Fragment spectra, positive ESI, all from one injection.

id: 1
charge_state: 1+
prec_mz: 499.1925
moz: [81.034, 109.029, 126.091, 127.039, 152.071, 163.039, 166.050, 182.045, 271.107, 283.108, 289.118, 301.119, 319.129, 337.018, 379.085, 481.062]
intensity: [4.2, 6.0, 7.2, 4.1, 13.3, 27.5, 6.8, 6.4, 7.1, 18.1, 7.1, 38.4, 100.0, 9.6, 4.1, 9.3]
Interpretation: Ion C22H31N2O11+, likely [M+H]+ of C22H30N2O11; structure open. This scan alone may not settle the call. It comes off at 202 s.
Peak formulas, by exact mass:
81.034 C5H5O+
109.029 C6H5O2+
126.091 C7H12NO+
127.039 C6H7O3+
152.071 C8H10NO2+
163.039 C9H7O3+
166.050 C8H8NO3+
182.045 C8H8NO4+
271.107 C15H15N2O3+
289.118 C15H17N2O4+
301.119 C16H17N2O4+ (loss of C6H14O7)
319.129 C16H19N2O5+ (loss of C6H12O6)

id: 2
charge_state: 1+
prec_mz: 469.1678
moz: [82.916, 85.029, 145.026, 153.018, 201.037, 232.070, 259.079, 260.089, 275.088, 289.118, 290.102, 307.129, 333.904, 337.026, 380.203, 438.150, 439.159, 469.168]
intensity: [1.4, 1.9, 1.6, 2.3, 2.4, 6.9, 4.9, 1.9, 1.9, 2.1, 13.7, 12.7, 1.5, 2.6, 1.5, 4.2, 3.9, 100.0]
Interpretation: Best ion formula, uncertain: C20H30NaO11+. It comes off at 228 s.

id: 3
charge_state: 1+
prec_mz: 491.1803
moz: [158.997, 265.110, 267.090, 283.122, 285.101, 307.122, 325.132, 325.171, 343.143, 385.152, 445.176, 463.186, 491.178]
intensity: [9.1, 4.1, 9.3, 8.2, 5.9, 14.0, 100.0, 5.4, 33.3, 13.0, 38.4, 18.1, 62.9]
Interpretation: Losses from the precursor: CO to 463.186, CH2O2 to 445.176. Tentative formulas, best first: C19H31N4O9S+, score 0.18. It comes off at 206 s.

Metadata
Source: Geranium maculatum
MS platform: Orbitrap Fusion
Material: leaf
Setting: botanical garden, adult live plants
Data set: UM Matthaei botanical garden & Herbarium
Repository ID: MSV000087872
